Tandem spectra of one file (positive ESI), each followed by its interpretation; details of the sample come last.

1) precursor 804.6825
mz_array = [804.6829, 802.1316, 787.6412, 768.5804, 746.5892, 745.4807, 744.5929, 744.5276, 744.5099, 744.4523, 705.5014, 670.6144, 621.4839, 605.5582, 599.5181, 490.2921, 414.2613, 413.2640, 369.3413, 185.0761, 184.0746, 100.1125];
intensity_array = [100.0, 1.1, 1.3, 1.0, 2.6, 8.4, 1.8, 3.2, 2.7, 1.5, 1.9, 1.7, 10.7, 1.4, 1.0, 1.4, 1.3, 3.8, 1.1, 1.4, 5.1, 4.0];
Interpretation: A weak lead: PC O-38:0, C46H94NO7P, [M+H]+. RT 8.5 min.
Peaks: 100.1125: C6H14N+; 184.0746: C12H10NO+; 413.2640: C19H42O7P+; 599.5181: C36H72O4P+; 605.5582: C36H78O4P+; 621.4839: C34H70O7P+; 670.6144: C44H80NO3+; 804.6829: precursor

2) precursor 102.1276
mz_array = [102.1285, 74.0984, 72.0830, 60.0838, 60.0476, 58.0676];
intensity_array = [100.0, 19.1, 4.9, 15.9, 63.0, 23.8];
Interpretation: Best ion formula, uncertain: C6H16N+. Some main peaks are unassigned, so the spectrum may be mixed. RT 8.7 min.

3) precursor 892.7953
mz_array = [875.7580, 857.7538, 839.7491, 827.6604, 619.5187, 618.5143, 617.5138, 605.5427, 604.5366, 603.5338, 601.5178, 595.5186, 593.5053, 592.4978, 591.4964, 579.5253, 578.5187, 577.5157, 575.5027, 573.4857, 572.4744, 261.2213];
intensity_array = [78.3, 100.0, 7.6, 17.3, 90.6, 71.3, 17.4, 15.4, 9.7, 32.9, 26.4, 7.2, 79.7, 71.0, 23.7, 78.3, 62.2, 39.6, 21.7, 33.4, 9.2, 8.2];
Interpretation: The ion is C55H106NO7+. RT 9.5 min.

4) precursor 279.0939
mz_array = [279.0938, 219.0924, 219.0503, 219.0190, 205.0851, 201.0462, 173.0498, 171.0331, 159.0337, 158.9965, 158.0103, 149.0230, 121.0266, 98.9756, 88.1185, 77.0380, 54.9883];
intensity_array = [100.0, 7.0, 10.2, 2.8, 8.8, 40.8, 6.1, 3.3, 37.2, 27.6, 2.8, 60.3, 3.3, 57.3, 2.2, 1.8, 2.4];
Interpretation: The ion is C18H16OP+. Some main peaks are unassigned, so the spectrum may be mixed. RT 11.1 min.

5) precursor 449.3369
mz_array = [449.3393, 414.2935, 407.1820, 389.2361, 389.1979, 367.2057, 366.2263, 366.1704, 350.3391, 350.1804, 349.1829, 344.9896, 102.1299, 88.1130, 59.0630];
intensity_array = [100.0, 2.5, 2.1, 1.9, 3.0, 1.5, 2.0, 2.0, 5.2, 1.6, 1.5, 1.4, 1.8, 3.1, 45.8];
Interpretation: Best ion formula, uncertain: C29H46NaO2+. Another ion of the same compound would help confirm this. RT 11.7 min.

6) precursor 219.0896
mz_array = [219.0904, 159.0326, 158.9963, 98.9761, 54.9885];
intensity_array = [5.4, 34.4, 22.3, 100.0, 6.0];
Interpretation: Likely metal adduct ion. RT 17.8 min.

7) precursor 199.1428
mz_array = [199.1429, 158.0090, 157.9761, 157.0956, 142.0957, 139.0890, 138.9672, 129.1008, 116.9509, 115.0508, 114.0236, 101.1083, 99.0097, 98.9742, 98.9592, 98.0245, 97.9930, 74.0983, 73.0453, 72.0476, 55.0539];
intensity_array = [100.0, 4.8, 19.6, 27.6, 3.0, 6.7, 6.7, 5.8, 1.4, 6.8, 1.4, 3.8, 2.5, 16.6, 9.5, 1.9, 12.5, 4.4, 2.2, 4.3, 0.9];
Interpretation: Precursor loses C3H6 to 157.0956. RT 17.9 min.

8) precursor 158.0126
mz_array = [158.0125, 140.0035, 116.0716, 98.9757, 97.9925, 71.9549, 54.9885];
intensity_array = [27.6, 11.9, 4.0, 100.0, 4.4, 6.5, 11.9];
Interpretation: Likely inorganic or metal-containing ion. RT 18.1 min.

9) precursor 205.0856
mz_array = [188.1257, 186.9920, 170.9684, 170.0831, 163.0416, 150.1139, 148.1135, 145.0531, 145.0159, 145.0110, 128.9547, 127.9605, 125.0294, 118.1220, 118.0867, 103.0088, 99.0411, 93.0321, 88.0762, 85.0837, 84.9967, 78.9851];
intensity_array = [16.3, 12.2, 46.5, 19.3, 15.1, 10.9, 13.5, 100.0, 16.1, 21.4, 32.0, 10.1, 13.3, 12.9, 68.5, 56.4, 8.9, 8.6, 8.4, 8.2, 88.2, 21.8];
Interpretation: Reads as calcium adduct ion (CaC6H17N2O3+). This scan alone may not settle the call. RT 18.1 min.

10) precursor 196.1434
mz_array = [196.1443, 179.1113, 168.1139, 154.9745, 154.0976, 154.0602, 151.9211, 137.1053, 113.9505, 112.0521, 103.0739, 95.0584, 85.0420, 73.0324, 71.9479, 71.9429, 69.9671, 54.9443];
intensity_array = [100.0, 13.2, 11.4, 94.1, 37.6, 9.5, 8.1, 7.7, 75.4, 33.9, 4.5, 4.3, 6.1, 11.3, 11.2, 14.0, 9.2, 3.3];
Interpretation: Precursor loses C3H6 to 154.0976. RT 18.2 min.

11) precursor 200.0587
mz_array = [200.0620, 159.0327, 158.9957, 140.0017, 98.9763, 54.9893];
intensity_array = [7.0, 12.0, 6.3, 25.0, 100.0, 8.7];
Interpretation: Reads as calcium adduct ion (CaC7H14NO3+). RT 18.2 min.

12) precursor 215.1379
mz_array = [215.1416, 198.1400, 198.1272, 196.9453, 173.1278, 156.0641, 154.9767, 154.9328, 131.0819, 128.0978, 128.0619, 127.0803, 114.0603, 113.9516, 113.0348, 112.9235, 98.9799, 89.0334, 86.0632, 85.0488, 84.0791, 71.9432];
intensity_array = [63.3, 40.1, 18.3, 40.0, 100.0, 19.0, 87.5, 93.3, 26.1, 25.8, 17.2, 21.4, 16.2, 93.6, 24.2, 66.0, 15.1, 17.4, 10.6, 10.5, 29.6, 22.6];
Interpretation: Precursor loses C2H2O to 173.1278, C3H9N to 156.0641. RT 18.2 min.

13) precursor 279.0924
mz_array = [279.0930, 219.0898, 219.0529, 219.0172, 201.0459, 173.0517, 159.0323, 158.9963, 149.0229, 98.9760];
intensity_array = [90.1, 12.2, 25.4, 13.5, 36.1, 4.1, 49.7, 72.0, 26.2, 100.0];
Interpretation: The ion is C18H16OP+. Some main peaks are unassigned, so the spectrum may be mixed. RT 18.2 min.

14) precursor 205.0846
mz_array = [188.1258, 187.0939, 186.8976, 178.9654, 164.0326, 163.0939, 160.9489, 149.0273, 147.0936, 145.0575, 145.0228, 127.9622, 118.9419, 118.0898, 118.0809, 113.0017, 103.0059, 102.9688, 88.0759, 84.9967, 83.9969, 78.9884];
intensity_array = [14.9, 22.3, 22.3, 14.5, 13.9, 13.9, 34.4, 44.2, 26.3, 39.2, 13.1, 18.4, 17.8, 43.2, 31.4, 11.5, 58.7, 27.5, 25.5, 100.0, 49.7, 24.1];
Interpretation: Reads as calcium adduct ion (CaC6H17N2O3+). This scan alone may not settle the call. RT 18.4 min.

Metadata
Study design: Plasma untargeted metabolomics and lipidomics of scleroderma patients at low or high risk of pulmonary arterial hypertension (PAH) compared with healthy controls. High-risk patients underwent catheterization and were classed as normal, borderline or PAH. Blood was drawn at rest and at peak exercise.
Run type: pooled QC
Method: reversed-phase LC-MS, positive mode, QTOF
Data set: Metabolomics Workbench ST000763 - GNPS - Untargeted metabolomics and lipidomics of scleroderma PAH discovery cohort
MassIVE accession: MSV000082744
